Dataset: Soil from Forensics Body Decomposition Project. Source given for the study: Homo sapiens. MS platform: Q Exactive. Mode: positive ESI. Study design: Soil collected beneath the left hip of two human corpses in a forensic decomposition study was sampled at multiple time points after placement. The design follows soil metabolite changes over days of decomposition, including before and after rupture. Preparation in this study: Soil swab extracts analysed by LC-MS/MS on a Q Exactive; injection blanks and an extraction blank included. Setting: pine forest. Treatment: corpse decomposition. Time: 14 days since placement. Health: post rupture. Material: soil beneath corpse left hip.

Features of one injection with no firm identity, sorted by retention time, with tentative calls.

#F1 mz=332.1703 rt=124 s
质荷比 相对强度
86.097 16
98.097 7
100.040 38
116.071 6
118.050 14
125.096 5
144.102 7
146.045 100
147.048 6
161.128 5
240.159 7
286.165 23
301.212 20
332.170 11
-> Likely formula C15H25NO7 ([M+H]+, ion C15H26NO7+). Estimated probability 0.75.
Annotated peaks: 86.097 C5H12N+; 98.097 C6H12N+; 100.040 C4H6NO2+; 116.071 C5H10NO2+; 118.050 C4H8NO3+; 144.102 C7H14NO2+; 146.045 C5H8NO4+; 240.159 C13H22NO3+; 286.165 C14H24NO5+; 332.170 C15H26NO7+ precursor

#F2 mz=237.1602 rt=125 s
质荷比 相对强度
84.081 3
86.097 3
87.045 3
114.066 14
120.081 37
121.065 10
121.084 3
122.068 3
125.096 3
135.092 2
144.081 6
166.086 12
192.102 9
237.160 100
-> Ion formula probably C13H21N2O2+. Estimated probability 0.57.
Annotated peaks: 84.081 C5H10N+; 86.097 C5H12N+; 87.045 C4H7O2+; 120.081 C8H10N+; 121.065 C8H9O+; 135.092 C8H11N2+; 144.081 C10H10N+; 166.086 C9H12NO2+; 192.102 C11H14NO2+; 237.160 C13H21N2O2+ precursor

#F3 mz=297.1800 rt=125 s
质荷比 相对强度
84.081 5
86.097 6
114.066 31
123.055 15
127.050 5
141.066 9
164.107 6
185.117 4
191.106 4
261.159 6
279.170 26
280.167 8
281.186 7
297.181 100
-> The ion is C15H25N2O4+. A better scan would help confirm this. Estimated probability 0.94.
Annotated peaks: 84.081 C5H10N+; 86.097 C5H12N+; 123.055 C6H7N2O+; 127.050 C5H7N2O2+; 141.066 C6H9N2O2+; 164.107 C10H14NO+; 185.117 C10H17O3+; 191.106 C12H15O2+; 261.159 C15H21N2O2+; 279.170 C15H23N2O3+; 297.181 C15H25N2O4+ precursor

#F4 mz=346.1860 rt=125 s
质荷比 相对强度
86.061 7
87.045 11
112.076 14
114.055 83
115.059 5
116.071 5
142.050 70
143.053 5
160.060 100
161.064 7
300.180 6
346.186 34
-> Small ions: 142.050 C6H8NO3+, 116.071 C5H10NO2+, 114.055 C5H8NO2+, 112.076 C6H10NO+, 87.045 C4H7O2+, 86.061 C4H8NO+. No confident formula. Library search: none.

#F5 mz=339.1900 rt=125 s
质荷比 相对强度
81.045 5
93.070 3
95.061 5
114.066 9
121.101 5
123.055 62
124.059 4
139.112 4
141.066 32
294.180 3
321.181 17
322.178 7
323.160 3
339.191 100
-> Losses from the precursor: H2O to 321.181. Tentative formulas, best first: C17H27N2O5+ (score 0.54, explains 69%). The first would be C17H26N2O5 as [M+H]+. If C17H27N2O5+: assigned ions: 323.160 C16H23N2O5+, 321.181 C17H25N2O4+, 141.066 C6H9N2O2+, 139.112 C9H15O+, 123.055 C6H7N2O+, 95.061 C5H7N2+, 93.070 C7H9+, 81.045 C4H5N2+. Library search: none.

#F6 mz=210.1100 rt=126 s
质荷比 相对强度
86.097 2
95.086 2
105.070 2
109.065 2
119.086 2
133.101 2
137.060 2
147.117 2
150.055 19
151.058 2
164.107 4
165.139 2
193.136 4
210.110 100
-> The ion is C9H17NNaO3+. Another ion of the same compound would help confirm this.

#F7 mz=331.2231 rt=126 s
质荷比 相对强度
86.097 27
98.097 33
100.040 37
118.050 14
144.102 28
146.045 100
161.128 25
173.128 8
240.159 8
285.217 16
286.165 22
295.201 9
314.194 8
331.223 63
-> Likely formula C16H30N2O5 ([M+H]+, ion C16H31N2O5+). Estimated probability 0.80.
Annotated peaks: 86.097 C5H12N+; 98.097 C6H12N+; 100.040 C4H6NO2+; 118.050 C4H8NO3+; 144.102 C7H14NO2+; 146.045 C5H8NO4+; 161.128 C7H17N2O2+; 173.128 C8H17N2O2+; 240.159 C13H22NO3+; 285.217 C15H29N2O3+; 286.165 C14H24NO5+; 295.201 C16H27N2O3+; 331.223 C16H31N2O5+ precursor
Possible structures for C16H30N2O5 [M+H]+ (probability): 9-[[(1S)-6-amino-1-carboxyhexyl]amino]-9-oxononanoic acid, NCCCCCC(NC(=O)CCCCCCCC(=O)O)C(=O)O, p=38%; none of these, p=62%

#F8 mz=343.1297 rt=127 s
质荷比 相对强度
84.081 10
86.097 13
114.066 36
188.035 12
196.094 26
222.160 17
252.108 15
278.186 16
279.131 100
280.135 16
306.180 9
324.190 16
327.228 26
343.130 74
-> Small ions: 114.066 C4H8N3O+, 86.097 C5H12N+, 84.081 C5H10N+. No confident formula. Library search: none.

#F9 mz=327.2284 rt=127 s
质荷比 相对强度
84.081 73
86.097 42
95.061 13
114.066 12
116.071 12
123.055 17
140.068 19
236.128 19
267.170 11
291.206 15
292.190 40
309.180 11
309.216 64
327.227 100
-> Ion formula probably C17H31N2O4+. Estimated probability 0.65.
Annotated peaks: 84.081 C5H10N+; 86.097 C5H12N+; 95.061 C5H7N2+; 116.071 C5H10NO2+; 123.055 C6H7N2O+; 267.170 C14H23N2O3+; 292.190 C17H26NO3+; 327.227 C17H31N2O4+ precursor

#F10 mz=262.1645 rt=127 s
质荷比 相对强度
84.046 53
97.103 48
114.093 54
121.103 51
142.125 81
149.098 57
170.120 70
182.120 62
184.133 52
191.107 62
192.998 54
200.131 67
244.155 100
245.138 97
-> Losses from the precursor: NH3 to 245.138, H2O to 244.155. No confident formula. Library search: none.

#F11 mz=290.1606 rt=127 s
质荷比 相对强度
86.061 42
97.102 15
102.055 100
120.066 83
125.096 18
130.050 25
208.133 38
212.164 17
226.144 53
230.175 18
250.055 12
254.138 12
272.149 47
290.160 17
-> Ion formula probably C13H24NO6+. Estimated probability 0.71.
Annotated peaks: 86.061 C4H8NO+; 97.102 C7H13+; 102.055 C4H8NO2+; 120.066 C4H10NO3+; 130.050 C5H8NO3+; 208.133 C12H18NO2+; 212.164 C12H22NO2+; 226.144 C12H20NO3+; 254.138 C13H20NO4+; 272.149 C13H22NO5+; 290.160 C13H24NO6+ precursor

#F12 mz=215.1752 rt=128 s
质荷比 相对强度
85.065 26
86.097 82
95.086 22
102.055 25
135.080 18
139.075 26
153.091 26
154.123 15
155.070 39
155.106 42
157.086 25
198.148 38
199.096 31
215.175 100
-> Ion formula probably C11H23N2O2+. Estimated probability 0.83.
Annotated peaks: 85.065 C5H9O+; 86.097 C5H12N+; 95.086 C7H11+; 102.055 C4H8NO2+; 154.123 C9H16NO+; 155.106 C9H15O2+; 198.148 C11H20NO2+; 215.175 C11H23N2O2+ precursor

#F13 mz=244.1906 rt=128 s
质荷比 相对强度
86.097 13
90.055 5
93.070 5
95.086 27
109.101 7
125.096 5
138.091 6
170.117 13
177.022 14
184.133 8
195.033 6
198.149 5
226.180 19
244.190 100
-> Likely formula C13H25NO3 ([M+H]+, ion C13H26NO3+). Estimated probability 0.84.
Annotated peaks: 86.097 C5H12N+; 90.055 C3H8NO2+; 93.070 C7H9+; 95.086 C7H11+; 109.101 C8H13+; 170.117 C9H16NO2+; 184.133 C10H18NO2+; 198.149 C11H20NO2+; 226.180 C13H24NO2+; 244.190 C13H26NO3+ precursor

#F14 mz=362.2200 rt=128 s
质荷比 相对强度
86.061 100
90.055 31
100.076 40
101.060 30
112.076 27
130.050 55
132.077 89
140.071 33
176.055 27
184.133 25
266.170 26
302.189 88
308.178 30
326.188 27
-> Small ions: 140.071 C7H10NO2+, 130.050 C5H8NO3+, 112.076 C6H10NO+, 101.060 C5H9O2+, 100.076 C5H10NO+, 90.055 C3H8NO2+, 86.061 C4H8NO+. No confident formula. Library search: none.

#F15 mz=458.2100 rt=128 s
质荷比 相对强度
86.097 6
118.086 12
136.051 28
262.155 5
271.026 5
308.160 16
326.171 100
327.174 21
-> Small ions: 118.086 C5H12NO2+, 86.097 C5H12N+. No confident formula. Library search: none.
